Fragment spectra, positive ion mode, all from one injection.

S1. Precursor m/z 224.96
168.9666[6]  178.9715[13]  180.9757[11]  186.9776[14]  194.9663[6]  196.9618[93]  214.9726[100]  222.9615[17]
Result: Reads as inorganic or metal-containing ion. RT = 0.9 min

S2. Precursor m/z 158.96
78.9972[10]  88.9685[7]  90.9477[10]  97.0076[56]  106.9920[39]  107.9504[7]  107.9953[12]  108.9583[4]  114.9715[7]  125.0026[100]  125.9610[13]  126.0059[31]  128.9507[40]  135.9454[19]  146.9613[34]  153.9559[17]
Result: Reads as inorganic or metal-containing ion. This scan alone may not settle the call. RT = 0.9 min

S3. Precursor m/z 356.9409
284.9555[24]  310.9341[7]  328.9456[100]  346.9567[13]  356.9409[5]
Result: Reads as inorganic or metal-containing ion. RT = 0.8 min

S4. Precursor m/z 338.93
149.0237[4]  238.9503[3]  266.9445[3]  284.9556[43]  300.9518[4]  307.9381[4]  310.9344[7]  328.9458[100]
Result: Reads as inorganic or metal-containing ion. RT = 0.9 min

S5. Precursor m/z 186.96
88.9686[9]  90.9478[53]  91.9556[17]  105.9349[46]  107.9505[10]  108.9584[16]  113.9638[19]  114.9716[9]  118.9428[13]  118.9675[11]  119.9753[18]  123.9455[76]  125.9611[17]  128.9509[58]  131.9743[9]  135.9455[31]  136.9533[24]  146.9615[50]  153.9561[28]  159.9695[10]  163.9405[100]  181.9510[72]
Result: Reads as inorganic or metal-containing ion. RT = 0.9 min

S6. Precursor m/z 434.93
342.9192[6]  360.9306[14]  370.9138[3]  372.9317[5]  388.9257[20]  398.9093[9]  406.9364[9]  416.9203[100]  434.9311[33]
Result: Reads as inorganic or metal-containing ion. RT = 0.8 min

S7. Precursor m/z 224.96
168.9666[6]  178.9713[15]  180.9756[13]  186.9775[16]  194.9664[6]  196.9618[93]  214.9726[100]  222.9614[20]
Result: Reads as inorganic or metal-containing ion. RT = 0.8 min

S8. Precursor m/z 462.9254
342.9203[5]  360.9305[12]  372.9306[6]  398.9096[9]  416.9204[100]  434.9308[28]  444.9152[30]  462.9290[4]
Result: Reads as inorganic or metal-containing ion. RT = 0.8 min

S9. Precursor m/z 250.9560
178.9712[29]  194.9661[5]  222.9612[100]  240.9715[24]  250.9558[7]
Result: Reads as inorganic or metal-containing ion. RT = 0.9 min

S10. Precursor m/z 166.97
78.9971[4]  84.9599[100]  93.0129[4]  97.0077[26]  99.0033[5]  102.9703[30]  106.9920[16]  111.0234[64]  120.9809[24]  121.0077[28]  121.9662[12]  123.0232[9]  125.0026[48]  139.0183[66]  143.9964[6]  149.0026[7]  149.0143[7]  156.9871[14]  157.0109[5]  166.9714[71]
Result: Reads as inorganic or metal-containing ion. This scan alone may not settle the call. RT = 0.8 min

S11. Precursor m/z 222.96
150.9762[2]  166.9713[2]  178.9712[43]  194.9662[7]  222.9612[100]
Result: Reads as inorganic or metal-containing ion. RT = 0.8 min

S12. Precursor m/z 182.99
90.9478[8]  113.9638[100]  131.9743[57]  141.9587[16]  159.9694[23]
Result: Reads as inorganic or metal-containing ion. RT = 0.8 min

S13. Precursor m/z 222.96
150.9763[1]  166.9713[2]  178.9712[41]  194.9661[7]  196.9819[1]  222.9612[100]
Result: Reads as inorganic or metal-containing ion. RT = 0.9 min

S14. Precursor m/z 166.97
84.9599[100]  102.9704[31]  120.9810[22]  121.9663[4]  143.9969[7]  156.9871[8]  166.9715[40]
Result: Reads as inorganic or metal-containing ion. RT = 0.9 min

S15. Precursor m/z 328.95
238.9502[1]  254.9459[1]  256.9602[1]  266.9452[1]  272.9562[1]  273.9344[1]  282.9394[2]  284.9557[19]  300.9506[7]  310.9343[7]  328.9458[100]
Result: Reads as inorganic or metal-containing ion. RT = 1.0 min

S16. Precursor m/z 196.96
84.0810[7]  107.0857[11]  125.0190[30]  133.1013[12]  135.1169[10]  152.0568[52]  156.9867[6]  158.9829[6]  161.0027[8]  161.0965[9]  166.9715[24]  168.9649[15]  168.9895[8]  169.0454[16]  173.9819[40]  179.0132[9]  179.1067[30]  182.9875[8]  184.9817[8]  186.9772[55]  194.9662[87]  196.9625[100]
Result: Reads as inorganic or metal-containing ion. This scan alone may not settle the call. RT = 0.8 min

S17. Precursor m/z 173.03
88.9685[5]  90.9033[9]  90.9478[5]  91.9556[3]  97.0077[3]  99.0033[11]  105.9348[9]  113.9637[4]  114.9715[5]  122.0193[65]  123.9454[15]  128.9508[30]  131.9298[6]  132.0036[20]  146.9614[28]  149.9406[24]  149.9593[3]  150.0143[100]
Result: Reads as inorganic or metal-containing ion. This scan alone may not settle the call. RT = 0.9 min

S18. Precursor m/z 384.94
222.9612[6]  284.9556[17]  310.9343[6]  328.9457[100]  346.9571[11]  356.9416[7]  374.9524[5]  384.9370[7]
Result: Reads as inorganic or metal-containing ion. RT = 0.9 min

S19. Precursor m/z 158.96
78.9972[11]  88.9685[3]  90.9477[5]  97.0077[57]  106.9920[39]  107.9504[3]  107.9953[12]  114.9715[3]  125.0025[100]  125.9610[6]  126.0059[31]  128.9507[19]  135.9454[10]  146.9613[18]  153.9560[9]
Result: Reads as inorganic or metal-containing ion. This scan alone may not settle the call. RT = 0.8 min

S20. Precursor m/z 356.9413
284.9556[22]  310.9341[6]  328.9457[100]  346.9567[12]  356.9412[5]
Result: Reads as inorganic or metal-containing ion. RT = 0.9 min

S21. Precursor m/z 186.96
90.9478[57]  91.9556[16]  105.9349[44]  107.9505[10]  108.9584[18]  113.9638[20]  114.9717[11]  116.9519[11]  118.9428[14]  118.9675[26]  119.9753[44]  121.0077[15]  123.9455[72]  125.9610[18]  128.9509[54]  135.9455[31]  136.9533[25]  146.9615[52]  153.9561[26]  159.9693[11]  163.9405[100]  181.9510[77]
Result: Reads as inorganic or metal-containing ion. RT = 0.8 min

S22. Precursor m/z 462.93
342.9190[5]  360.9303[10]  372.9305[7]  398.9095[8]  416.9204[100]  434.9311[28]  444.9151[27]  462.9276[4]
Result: Reads as inorganic or metal-containing ion. RT = 0.9 min

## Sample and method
Organism listed for the study: Pseudonitzschia
Instrument: Q-Exactive
Preparation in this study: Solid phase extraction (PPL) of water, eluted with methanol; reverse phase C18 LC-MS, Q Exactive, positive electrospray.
Extract: unfiltered
Setting: coastal seawater site
Material: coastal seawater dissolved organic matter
Data set: Pseudonitzschia Metabolomes
